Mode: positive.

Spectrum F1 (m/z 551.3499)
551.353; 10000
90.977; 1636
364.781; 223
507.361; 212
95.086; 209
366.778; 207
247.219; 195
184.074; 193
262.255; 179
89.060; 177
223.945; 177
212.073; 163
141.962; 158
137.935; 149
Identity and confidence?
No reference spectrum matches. No formula scored well. Neutral losses: CO2 to 507.361. Small ions: 95.086 C7H11+, 89.060 C4H9O2+. RT 43.3 min.

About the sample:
Sample origin: Bathymodiolus gladius
Mass spectrometer: Q Exactive
Preparation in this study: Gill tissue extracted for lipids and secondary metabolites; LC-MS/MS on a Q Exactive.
Material: gill tissue
Project: Bathymodiolus comp
Repository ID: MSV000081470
